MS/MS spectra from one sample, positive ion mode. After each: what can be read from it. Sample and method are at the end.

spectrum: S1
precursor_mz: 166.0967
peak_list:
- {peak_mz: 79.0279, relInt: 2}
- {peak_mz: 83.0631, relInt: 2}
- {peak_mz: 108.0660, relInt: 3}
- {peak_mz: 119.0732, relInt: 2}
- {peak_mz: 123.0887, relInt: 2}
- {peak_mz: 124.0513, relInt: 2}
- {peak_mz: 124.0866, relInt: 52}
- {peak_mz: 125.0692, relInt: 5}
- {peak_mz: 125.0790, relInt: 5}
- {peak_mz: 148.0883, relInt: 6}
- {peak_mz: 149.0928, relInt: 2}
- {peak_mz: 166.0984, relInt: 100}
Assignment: Candidate ion formulas, none certain: C8H12N3O+ 0.70. Top candidate: [M+H]+ of C8H11N3O. Losses from the precursor: C2H2O to 124.0866. Eluted at 552 s.

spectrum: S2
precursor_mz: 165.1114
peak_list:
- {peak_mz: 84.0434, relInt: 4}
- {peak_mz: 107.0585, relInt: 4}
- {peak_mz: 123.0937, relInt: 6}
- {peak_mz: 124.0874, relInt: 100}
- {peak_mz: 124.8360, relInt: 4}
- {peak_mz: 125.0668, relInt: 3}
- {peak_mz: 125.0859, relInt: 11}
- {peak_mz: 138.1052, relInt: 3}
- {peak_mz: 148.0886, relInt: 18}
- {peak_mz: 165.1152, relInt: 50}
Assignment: Candidate ion formulas, none certain: C6H14N4Na+ 0.12. Eluted at 553 s.

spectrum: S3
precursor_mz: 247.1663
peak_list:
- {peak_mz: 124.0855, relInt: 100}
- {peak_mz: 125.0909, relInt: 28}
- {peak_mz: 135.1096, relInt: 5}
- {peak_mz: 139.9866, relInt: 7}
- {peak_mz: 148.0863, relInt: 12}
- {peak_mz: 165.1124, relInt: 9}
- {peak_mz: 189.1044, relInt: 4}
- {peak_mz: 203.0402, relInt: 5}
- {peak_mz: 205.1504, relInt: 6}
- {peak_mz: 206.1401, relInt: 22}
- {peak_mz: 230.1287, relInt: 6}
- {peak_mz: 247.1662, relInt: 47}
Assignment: Tentative composition C12H19N6+. This scan alone may not settle the call. Eluted at 554 s.

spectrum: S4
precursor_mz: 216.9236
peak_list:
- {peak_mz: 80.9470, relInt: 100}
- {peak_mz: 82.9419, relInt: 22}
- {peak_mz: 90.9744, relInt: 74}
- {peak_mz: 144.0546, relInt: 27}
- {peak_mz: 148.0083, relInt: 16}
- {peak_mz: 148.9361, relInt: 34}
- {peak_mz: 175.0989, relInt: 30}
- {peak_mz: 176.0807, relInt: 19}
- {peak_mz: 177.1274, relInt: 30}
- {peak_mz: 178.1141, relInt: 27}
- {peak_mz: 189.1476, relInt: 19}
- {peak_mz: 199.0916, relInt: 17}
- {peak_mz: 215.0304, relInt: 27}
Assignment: Probably not a sample metabolite as such: salt cluster ion, C2O2ClF3Na3+. This scan alone may not settle the call. Eluted at 558 s.

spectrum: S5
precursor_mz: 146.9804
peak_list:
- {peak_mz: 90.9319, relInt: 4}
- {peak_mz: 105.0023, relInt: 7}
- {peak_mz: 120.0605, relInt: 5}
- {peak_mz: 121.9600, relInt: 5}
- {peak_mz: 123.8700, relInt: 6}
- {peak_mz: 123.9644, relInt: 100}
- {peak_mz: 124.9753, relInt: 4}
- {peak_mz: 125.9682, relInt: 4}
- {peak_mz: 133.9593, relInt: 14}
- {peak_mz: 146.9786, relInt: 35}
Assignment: Reads as inorganic or metal-containing ion. Eluted at 560 s.

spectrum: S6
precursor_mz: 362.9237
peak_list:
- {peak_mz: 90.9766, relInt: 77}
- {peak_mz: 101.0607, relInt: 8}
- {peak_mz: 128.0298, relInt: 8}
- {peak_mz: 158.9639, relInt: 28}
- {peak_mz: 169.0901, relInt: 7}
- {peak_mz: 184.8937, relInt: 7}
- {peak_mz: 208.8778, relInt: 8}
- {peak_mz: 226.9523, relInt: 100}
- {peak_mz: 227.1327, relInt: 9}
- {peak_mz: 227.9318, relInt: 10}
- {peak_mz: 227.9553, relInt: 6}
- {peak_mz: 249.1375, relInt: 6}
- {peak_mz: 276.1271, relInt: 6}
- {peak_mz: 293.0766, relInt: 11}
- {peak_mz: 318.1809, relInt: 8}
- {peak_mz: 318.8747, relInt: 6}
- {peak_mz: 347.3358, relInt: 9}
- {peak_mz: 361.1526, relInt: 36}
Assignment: Reads as inorganic or metal-containing ion. Eluted at 561 s.

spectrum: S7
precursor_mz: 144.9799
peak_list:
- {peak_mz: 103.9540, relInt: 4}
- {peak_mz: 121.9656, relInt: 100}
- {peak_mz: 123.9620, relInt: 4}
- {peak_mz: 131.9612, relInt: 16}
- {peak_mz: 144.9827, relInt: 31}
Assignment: Reads as inorganic or metal-containing ion. This scan alone may not settle the call. Eluted at 566 s.

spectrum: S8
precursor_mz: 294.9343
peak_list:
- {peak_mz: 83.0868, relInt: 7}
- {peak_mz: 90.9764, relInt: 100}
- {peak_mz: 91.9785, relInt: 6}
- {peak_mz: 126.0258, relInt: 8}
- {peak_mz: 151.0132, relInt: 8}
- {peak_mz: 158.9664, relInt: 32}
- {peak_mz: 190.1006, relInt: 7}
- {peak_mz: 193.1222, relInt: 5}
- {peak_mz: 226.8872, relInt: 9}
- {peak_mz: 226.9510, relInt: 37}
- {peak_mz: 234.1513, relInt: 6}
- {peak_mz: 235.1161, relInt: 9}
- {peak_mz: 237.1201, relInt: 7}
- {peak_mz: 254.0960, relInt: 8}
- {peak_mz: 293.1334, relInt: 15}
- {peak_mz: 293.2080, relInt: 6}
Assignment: Reads as inorganic or metal-containing ion. Eluted at 566 s.

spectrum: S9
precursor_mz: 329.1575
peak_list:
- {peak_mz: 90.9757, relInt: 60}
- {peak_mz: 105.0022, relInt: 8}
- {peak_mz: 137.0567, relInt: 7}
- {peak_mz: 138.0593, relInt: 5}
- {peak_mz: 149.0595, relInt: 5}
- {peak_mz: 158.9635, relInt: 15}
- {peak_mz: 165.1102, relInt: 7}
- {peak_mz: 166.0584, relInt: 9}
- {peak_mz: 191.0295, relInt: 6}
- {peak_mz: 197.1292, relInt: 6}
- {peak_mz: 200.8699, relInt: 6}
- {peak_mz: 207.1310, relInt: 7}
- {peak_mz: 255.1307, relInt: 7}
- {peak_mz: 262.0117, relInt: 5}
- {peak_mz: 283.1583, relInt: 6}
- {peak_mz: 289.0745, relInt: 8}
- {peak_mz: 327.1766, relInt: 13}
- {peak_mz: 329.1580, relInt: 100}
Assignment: Unknown. Eluted at 573 s.

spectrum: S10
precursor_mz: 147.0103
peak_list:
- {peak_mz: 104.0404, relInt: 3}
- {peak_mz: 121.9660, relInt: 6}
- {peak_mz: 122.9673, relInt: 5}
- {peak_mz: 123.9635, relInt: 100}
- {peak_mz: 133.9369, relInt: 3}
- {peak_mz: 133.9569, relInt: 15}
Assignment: Reads as inorganic or metal-containing ion. Eluted at 573 s.

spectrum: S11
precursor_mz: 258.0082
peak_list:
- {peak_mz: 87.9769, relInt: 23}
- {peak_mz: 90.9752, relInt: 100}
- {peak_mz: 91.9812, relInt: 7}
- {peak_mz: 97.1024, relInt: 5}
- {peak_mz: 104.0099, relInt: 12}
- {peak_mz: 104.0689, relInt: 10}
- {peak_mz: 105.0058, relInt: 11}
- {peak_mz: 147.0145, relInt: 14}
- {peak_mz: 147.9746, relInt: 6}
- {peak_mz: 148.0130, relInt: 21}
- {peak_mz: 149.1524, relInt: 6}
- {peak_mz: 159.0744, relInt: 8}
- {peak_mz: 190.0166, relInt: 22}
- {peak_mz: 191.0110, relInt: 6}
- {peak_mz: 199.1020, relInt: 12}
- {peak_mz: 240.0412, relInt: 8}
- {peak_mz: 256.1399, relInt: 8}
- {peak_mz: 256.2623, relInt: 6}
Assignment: Reads as inorganic or metal-containing ion. This scan alone may not settle the call. Eluted at 574 s.

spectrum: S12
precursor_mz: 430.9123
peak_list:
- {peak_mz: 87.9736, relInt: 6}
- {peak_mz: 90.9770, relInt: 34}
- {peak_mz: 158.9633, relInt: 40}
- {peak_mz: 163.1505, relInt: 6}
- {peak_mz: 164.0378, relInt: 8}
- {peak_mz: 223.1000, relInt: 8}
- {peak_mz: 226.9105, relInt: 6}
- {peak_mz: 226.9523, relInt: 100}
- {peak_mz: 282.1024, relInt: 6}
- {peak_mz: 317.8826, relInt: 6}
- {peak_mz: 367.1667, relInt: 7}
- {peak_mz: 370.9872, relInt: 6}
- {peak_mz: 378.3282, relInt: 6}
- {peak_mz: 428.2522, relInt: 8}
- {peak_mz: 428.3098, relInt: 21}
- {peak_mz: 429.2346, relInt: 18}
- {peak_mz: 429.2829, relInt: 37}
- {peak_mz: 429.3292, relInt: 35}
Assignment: Reads as inorganic or metal-containing ion. This scan alone may not settle the call. Eluted at 574 s.

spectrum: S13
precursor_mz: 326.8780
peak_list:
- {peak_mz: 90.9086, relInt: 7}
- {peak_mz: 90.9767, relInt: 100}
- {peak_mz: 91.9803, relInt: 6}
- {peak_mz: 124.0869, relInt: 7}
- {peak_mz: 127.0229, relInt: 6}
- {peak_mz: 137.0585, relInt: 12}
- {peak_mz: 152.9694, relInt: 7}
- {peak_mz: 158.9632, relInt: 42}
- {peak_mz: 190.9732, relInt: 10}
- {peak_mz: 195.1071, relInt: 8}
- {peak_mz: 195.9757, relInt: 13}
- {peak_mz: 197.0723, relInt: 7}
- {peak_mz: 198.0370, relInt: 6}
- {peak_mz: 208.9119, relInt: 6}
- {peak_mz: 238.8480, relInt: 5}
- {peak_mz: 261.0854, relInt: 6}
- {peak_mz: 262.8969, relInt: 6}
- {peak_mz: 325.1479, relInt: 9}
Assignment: Tentative composition C5H2ClKN4NaO3S2+. Another ion of the same compound would help confirm this. Some main peaks are unassigned, so the spectrum may be mixed. Eluted at 575 s.

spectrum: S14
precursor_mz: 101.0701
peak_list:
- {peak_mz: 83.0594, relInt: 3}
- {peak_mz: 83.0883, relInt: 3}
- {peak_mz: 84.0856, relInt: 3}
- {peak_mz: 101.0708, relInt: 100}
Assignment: Tentative composition C4H9N2O+. This scan alone may not settle the call. Eluted at 576 s.

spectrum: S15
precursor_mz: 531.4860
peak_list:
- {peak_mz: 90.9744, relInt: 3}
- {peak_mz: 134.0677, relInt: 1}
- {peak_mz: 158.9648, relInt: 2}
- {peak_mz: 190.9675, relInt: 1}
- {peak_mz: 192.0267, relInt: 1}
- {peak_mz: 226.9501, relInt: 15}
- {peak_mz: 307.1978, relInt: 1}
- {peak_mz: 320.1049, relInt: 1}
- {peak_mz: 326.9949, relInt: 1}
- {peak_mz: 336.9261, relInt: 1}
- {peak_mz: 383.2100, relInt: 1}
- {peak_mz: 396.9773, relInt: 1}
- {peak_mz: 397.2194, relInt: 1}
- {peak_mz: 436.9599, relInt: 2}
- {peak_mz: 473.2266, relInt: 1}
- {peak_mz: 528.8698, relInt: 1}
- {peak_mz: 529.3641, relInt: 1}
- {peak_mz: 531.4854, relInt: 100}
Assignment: The ion is C32H64N2NaO2+. Another ion of the same compound would help confirm this. Eluted at 577 s.

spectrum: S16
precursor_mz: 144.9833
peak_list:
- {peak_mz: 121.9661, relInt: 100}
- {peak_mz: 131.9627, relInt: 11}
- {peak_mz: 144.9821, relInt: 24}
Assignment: Tentative composition C5H2N2NaS+. This spectrum alone may not be enough to confirm it. Some main peaks are unassigned, so the spectrum may be mixed. Eluted at 577 s.

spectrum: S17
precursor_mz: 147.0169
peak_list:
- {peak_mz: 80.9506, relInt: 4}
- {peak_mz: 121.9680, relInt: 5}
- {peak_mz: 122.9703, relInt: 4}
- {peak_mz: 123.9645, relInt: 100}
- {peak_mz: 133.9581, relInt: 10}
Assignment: Reads as inorganic or metal-containing ion. Eluted at 581 s.

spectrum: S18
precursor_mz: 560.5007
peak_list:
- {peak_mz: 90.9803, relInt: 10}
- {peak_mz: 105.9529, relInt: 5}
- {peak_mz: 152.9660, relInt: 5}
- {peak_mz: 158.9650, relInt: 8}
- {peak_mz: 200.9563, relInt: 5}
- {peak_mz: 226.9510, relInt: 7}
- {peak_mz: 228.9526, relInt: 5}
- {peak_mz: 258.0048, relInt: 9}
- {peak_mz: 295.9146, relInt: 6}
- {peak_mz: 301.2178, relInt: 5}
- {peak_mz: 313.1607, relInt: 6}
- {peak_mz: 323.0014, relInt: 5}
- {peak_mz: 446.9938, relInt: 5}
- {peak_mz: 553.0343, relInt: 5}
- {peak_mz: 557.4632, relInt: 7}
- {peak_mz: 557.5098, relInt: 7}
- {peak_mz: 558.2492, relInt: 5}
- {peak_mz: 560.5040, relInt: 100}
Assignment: Tentative composition C36H66NO3+. This scan alone may not settle the call. Eluted at 587 s.

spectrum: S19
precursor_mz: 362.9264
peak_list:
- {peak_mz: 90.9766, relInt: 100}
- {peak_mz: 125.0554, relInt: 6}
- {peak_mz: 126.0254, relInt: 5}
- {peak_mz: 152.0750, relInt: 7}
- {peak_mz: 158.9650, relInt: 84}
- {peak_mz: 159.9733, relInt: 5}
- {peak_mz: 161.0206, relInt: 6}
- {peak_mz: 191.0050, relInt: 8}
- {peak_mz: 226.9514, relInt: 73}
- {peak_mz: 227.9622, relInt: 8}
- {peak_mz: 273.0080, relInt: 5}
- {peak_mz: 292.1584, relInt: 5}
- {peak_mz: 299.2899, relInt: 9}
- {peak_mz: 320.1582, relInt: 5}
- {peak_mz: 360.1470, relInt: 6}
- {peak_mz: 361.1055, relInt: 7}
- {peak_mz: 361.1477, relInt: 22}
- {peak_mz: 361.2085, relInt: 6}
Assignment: Reads as inorganic or metal-containing ion. Eluted at 589 s.

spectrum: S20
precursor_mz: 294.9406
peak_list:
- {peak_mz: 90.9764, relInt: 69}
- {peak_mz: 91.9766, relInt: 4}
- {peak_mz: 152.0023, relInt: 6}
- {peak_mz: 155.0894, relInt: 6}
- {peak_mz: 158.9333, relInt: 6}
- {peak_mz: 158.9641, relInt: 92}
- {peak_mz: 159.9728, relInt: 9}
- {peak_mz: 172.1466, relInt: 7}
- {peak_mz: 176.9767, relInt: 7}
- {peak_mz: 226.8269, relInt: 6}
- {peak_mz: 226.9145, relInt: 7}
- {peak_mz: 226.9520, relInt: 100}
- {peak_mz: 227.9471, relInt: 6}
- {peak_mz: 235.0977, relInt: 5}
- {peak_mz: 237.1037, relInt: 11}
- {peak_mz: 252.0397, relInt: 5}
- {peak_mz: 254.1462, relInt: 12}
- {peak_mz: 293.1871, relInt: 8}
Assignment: Probably not a sample metabolite as such: salt cluster ion, C4O4F6Na3+. Eluted at 590 s.

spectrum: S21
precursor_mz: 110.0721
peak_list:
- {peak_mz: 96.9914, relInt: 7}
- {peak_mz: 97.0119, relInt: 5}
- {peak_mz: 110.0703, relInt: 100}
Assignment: The ion is C5H8N3+. This scan alone may not settle the call. Eluted at 593 s.

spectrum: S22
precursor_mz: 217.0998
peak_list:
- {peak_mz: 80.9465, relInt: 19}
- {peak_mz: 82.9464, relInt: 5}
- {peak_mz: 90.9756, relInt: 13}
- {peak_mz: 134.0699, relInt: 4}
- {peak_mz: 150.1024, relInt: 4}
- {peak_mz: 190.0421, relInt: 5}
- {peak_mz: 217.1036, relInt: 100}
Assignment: Reads as inorganic or metal-containing ion. This scan alone may not settle the call. Eluted at 595 s.

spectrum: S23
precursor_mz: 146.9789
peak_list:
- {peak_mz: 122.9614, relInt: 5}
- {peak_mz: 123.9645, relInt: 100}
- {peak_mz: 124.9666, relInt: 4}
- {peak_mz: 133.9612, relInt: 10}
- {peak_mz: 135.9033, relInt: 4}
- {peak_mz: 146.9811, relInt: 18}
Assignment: Reads as inorganic or metal-containing ion. Eluted at 600 s.

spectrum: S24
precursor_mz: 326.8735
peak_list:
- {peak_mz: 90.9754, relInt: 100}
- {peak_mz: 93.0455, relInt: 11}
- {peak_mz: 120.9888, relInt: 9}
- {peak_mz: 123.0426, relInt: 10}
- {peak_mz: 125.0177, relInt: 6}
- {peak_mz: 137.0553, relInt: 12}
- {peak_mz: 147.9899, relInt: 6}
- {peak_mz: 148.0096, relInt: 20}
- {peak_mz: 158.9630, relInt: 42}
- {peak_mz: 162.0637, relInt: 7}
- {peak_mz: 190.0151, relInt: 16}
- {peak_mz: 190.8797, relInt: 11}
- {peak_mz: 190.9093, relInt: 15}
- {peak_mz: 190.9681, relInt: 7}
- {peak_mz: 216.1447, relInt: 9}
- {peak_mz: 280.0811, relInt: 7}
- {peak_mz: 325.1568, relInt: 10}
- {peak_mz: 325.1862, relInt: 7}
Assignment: Reads as inorganic or metal-containing ion. This scan alone may not settle the call. Eluted at 600 s.

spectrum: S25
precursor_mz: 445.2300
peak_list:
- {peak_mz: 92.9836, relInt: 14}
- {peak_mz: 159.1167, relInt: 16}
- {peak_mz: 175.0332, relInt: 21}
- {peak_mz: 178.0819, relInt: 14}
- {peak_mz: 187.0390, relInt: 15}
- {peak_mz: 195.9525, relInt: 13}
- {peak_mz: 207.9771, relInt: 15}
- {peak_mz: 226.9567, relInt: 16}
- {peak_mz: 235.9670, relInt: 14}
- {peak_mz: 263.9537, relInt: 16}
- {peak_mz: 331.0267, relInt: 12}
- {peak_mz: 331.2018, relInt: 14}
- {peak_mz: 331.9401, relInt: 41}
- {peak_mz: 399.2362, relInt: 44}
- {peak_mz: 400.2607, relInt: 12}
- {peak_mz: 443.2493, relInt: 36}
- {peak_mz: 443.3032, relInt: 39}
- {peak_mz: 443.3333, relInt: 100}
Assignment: Small ions: 159.1167 C12H15+. Eluted at 601 s.

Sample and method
Organism: Homo sapiens
Instrument: impact
This injection: material: feces; time: day 18; extract: ethanol-water (9:1); method: C18 reverse phase, ESI positive, Maxis Impact HD; clinical group: healthy
Project: Malawi Legume Study
MassIVE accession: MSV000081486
